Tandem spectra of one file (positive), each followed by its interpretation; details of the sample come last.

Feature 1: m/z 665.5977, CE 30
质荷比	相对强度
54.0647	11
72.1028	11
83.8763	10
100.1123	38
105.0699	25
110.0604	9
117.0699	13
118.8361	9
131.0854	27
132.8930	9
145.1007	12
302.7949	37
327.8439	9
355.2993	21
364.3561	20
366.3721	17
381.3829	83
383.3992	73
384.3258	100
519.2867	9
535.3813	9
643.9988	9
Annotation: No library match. Formula: undetermined. Retention time: 1027 s.

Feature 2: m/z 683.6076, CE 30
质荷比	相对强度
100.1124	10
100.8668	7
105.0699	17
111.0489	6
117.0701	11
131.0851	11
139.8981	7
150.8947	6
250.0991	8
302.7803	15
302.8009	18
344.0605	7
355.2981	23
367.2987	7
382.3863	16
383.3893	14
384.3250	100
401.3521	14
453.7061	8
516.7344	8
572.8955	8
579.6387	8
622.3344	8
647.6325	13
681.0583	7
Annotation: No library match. Formula: undetermined. Precursor loses HCl to 647.6325. Retention time: 1028 s.

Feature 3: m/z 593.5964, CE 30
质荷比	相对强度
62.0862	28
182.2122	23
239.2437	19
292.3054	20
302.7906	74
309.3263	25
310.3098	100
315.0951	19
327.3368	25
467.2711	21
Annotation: Tentative composition C38H77N2O2+. Much of the strong signal is not assigned to this ion. Retention time: 1028 s.

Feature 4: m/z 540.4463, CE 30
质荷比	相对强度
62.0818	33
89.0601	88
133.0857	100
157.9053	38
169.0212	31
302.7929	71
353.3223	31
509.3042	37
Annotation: Tentative composition C28H62NO8+. Retention time: 1028 s.

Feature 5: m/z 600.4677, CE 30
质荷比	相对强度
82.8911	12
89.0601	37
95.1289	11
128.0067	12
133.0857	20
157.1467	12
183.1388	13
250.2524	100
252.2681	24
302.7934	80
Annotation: Tentative composition C30H66NO10+. Retention time: 1028 s.

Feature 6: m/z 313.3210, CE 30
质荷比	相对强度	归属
91.0545	51	C7H7+
142.1587	69	C9H20N+
149.0236	25
172.1693	100	C10H22NO+
199.8692	15
240.8642	17
302.7968	19
313.3203	90	C19H41N2O+ (precursor)
Annotation: Tentative composition C19H41N2O+. Retention time: 1028 s.

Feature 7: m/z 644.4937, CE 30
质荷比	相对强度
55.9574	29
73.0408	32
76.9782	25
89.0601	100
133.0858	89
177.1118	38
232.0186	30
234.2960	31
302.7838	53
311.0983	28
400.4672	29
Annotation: [M+NH4]+ of C32H66O11; a weak lead is CCCCCCCCCCCCOCCOCCOCCOCCOCCOCCOCCOCCOCCOCCO or something close to it. Retention time: 1029 s.

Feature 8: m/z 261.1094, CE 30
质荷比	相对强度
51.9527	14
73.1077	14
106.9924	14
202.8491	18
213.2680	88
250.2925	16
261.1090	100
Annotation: Composition C13H18NaO4+; not identified further. This ion alone may not settle the call. Much of the strong signal is not assigned to this ion. Retention time: 1030 s.

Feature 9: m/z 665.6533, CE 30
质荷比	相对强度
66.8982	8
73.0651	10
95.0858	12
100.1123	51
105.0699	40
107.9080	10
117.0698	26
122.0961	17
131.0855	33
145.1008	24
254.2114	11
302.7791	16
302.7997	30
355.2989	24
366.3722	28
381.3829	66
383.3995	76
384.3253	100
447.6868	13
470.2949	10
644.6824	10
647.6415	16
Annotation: Likely formula C42H84N2O3 ([M+H]+, ion C42H85N2O3+). The spectrum may be mixed. Retention time: 1031 s.

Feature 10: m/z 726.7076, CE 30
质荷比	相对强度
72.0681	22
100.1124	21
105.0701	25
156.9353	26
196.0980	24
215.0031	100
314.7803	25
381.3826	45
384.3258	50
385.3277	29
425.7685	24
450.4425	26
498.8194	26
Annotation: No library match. Formula: undetermined. Retention time: 1031 s.

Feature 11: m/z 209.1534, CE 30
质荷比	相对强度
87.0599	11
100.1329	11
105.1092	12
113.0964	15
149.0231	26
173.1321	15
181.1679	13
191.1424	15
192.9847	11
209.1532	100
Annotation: Tentative composition C13H21O2+. This spectrum alone may not be enough to confirm it. Retention time: 1031 s.

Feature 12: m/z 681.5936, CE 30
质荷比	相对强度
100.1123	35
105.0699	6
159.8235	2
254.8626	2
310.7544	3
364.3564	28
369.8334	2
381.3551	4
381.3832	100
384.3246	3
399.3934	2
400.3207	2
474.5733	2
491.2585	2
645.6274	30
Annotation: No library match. Formula: undetermined. The spectrum may be mixed. Retention time: 1032 s.

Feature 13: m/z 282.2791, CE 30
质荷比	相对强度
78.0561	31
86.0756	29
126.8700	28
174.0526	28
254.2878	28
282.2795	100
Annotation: Composition C18H36NO+; not identified further. This scan alone may not settle the call. Retention time: 1032 s.

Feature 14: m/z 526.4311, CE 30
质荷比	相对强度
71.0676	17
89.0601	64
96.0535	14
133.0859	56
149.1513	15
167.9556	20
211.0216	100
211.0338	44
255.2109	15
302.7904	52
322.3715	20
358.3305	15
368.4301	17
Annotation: Composition C27H60NO8+; not identified further. This scan alone may not settle the call. Retention time: 1033 s.

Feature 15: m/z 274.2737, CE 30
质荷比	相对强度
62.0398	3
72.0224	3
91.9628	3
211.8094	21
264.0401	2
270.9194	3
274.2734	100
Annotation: Tentative composition C16H36NO2+. Retention time: 1033 s.

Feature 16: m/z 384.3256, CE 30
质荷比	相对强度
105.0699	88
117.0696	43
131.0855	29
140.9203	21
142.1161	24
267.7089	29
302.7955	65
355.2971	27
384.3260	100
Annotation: Composition C26H42NO+; not identified further. This scan alone may not settle the call. Retention time: 1033 s.

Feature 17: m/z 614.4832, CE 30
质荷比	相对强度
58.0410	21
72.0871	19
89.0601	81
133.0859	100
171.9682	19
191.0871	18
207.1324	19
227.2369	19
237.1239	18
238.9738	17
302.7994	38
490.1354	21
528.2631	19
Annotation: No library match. Formula: undetermined. Retention time: 1034 s.

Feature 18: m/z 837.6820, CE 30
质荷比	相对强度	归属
62.0107	8
62.0787	9
86.0968	21	C5H12N+
105.1460	9
146.9814	26
210.8548	54
210.8672	32
239.2364	9
302.7825	12
302.7994	15
306.9773	9
577.9054	9
599.0397	9
654.6166	100	C42H81NNaO2+
757.2936	9
Annotation: Probably SM 42:1;O2, C47H95N2O6P, as [M+Na]+. This scan alone may not settle the call. Retention time: 1034 s.

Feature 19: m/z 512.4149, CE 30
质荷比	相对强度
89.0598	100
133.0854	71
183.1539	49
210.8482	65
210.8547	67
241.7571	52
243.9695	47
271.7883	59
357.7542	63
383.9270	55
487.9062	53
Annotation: Tentative composition C26H58NO8+. Much of the strong signal is not assigned to this ion. Retention time: 1034 s.

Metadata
Acquired on: Thermo Q Exactive HF-X Orbitrap
Preparation in this study: Cells treated 24 h, MTBE/methanol lipid extraction with SPLASH LIPIDOMIX internal standard; reversed phase C30 LC, Q Exactive HF-X, polarity switching, MS 200-1400 m/z.
Study design: Hep3B liver cells expressing wild type or I148M mutant PNPLA3 were grown with or without oleic acid to study effects on the cellular lipidome. The design crosses genotype with oleic acid supplementation, with three biological replicates and technical injections each.
Run type: pooled QC
Method: data-dependent MS2, positive mode
Run details: chromatography: Reversed phase; Thermo Accucore C30 (150 x 2.1mm,2.6um); material: Hep3B Cells
Data set: Hep3B PNPLA3 wild type and PNPLA3(I148M) lipidomics
